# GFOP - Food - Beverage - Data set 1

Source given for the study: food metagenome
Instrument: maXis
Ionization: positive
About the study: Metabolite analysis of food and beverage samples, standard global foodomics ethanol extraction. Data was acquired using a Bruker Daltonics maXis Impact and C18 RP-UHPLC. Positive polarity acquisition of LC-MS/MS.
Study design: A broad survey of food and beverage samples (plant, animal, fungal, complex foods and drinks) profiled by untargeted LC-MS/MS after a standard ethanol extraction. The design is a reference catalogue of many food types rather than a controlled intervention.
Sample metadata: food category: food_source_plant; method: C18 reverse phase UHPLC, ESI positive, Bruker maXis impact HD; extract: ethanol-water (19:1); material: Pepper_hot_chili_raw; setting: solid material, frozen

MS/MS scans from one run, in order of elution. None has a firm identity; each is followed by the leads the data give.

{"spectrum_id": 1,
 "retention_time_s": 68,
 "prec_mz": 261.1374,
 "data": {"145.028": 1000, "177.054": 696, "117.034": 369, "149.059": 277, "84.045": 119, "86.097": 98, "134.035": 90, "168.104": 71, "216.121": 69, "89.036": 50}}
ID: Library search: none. Formula: undetermined. Small ions: 86.097 C5H12N+, 84.045 C4H6NO+.

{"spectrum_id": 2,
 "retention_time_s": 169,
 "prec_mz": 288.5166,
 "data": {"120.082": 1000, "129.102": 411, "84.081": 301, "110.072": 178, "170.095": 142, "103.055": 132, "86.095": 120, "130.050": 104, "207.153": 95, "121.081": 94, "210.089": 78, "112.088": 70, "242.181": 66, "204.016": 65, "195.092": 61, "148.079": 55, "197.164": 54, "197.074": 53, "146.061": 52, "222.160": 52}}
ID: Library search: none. Formula: undetermined. Small ions: 84.081 C5H10N+.

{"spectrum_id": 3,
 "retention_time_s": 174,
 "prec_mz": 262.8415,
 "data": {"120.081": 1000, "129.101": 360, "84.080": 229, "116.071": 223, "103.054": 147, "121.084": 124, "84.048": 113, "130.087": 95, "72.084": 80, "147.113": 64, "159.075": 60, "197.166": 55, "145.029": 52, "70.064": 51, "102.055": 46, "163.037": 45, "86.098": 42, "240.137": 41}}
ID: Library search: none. Formula: undetermined.

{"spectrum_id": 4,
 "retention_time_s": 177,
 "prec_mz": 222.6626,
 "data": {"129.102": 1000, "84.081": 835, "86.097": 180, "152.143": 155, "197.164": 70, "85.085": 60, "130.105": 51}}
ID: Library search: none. Formula: undetermined.

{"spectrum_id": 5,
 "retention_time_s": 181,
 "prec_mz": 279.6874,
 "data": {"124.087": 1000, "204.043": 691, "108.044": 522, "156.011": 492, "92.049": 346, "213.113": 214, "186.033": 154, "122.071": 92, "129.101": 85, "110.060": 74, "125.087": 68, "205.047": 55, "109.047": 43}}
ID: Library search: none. Formula: undetermined.

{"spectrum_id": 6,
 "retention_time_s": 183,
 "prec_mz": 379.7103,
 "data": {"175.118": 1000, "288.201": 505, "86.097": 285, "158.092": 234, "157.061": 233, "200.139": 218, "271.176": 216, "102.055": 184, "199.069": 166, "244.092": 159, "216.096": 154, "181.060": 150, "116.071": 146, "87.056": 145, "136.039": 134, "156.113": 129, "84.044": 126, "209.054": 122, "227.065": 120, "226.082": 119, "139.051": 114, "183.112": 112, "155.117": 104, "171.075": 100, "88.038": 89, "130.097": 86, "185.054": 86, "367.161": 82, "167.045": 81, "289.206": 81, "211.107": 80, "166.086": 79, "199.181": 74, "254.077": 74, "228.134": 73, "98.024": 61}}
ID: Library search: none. Formula: undetermined. Small ions: 116.071 C5H10NO2+, 102.055 C4H8NO2+, 98.024 C4H4NO2+, 88.038 C3H6NO2+, 87.056 C3H7N2O+, 86.097 C5H12N+, 84.044 C4H6NO+.

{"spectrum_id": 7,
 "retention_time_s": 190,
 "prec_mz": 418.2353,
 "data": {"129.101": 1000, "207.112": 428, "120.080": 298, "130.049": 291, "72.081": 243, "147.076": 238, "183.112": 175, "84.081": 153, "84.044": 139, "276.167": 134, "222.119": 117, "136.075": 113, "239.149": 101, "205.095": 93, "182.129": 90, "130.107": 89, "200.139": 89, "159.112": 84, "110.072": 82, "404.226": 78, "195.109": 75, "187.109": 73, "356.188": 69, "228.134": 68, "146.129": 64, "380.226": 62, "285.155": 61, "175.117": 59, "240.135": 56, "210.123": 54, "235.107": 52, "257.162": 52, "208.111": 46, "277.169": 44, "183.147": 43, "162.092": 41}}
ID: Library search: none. Formula: undetermined. Small ions: 147.076 C5H11N2O3+, 146.129 C6H16N3O+, 130.049 C5H8NO3+, 120.080 C8H10N+, 84.081 C5H10N+, 84.044 C4H6NO+, 72.081 C4H10N+.

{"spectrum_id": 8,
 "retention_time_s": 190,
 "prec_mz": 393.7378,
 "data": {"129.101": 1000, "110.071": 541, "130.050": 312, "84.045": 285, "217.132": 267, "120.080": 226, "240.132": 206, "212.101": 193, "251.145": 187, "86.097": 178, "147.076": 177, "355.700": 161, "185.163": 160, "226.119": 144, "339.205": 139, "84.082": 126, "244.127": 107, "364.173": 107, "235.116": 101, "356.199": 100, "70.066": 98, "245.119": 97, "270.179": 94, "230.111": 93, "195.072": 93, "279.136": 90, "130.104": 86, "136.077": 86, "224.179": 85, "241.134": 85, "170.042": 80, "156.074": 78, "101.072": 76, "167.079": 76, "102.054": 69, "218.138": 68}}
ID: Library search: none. Formula: undetermined. Small ions: 130.050 C5H8NO3+, 120.080 C8H10N+, 110.071 C5H8N3+, 102.054 C4H8NO2+, 86.097 C5H12N+, 84.082 C5H10N+, 84.045 C4H6NO+, 70.066 C4H8N+.

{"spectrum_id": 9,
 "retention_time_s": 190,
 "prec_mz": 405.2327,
 "data": {"159.112": [1000, "C7H15N2O2+"], "219.133": [290, "C9H19N2O4+"], "132.102": [274, "C6H14NO2+"], "173.127": [248, "C8H17N2O2+"], "187.107": [190, "C8H15N2O3+"], "129.103": [149, "C6H13N2O+"], "323.196": 136, "230.138": [129, "C11H20NO4+"], "86.096": [107, "C5H12N+"], "120.081": [99, "C8H10N+"], "207.065": 91, "160.114": 90, "110.071": [79, "C5H8N3+"], "114.091": [77, "C6H12NO+"], "201.123": [72, "C9H17N2O3+"], "84.080": [54, "C5H10N+"], "372.223": 51, "174.132": 46, "216.133": [42, "C9H18N3O3+"], "256.144": [42, "C15H18N3O+"], "274.140": [40, "C11H20N3O5+"]}}
ID: Likely formula C17H32N4O7 ([M+H]+, ion C17H33N4O7+).
Ranked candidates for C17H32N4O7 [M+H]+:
CC(C)CC(NC(=O)C(NC(=O)C(N)CO)C(C)C)C(=O)NC(CO)C(=O)O, p=0.05
CC(C)CC(NC(=O)C(CO)NC(=O)C(NC(=O)C(N)CO)C(C)C)C(=O)O (in silico), p=0.04
CCC(C)C(NC(=O)C(CO)NC(=O)C(NC(=O)C(N)CO)C(C)C)C(=O)O (in silico), p=0.03
none of these, p=0.88

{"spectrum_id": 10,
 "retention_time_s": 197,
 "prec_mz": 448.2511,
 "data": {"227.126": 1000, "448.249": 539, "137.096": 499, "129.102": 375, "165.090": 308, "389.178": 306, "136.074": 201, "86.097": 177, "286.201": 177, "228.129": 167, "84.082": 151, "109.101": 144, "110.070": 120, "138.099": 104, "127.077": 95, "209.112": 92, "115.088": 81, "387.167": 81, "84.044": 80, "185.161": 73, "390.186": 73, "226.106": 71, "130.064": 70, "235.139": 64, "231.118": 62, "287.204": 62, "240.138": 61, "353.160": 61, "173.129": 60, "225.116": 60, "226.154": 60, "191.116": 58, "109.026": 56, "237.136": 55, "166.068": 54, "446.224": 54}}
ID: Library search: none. Formula: undetermined. Precursor loses C3H9N to 389.178. Small ions: 109.101 C8H13+, 86.097 C5H12N+, 84.082 C5H10N+, 84.044 C4H6NO+.

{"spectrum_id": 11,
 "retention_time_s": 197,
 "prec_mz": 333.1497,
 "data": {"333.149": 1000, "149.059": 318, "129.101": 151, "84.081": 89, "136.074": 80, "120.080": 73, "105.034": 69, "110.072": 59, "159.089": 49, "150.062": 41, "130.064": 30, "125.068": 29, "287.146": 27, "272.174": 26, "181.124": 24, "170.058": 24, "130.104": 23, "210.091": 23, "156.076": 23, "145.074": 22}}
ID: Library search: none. Formula: undetermined. Small ions: 130.064 C9H8N+, 84.081 C5H10N+.

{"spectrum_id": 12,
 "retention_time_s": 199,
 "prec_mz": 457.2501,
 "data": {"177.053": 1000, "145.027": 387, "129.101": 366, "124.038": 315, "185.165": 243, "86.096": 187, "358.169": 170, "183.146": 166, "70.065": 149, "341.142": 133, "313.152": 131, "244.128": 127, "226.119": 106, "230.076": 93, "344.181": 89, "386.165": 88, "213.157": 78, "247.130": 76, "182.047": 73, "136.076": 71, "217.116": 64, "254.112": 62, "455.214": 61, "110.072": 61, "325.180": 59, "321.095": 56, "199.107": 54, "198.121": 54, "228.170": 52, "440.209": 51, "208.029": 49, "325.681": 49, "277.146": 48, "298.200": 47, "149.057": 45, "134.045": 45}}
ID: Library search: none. Formula: undetermined. Small ions: 136.076 C8H10NO+, 86.096 C5H12N+, 70.065 C4H8N+.

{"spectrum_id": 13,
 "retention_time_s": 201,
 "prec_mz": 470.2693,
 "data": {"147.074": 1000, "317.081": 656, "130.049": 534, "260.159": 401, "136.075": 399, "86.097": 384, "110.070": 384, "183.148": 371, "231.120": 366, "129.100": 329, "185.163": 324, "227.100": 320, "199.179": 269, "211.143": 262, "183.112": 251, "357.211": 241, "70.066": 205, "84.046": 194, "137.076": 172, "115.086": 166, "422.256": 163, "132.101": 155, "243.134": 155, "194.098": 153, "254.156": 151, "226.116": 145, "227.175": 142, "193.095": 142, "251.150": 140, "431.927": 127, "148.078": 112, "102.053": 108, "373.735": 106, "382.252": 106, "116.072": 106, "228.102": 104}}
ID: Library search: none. Formula: undetermined. Small ions: 130.049 C5H8NO3+, 116.072 C5H10NO2+, 115.086 C5H11N2O+, 86.097 C5H12N+.

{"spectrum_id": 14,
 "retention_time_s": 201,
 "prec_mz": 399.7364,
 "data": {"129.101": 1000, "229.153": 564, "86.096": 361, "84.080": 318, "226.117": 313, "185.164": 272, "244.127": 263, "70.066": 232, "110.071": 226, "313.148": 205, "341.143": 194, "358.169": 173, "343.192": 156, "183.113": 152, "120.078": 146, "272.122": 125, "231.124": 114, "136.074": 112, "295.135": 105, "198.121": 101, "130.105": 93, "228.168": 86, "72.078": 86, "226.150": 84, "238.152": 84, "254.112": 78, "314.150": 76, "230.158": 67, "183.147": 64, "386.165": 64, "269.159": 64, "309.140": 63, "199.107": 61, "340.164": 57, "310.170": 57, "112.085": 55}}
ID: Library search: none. Formula: undetermined. Small ions: 110.071 C5H8N3+, 86.096 C5H12N+, 84.080 C5H10N+.

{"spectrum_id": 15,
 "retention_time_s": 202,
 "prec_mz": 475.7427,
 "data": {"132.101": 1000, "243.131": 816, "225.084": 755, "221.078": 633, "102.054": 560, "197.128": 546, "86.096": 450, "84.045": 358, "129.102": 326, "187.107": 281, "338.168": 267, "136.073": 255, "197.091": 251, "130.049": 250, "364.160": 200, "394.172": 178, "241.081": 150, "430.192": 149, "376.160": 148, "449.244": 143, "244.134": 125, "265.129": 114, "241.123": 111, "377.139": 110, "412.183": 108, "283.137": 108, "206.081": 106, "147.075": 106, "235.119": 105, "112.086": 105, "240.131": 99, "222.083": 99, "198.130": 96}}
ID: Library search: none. Formula: undetermined. Small ions: 130.049 C5H8NO3+, 112.086 C5H10N3+, 86.096 C5H12N+, 84.045 C4H6NO+.

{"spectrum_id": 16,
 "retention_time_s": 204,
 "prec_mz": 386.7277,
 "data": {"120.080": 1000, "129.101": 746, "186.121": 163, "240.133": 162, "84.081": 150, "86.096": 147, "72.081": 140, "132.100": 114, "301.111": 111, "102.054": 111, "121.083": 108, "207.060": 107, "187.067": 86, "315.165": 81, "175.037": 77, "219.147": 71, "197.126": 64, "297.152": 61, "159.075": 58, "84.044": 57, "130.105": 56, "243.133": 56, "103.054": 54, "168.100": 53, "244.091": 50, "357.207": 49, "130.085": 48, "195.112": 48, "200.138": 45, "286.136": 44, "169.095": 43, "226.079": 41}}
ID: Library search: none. Formula: undetermined. Small ions: 120.080 C8H10N+, 103.054 C8H7+, 102.054 C4H8NO2+, 86.096 C5H12N+, 84.081 C5H10N+, 84.044 C4H6NO+, 72.081 C4H10N+.
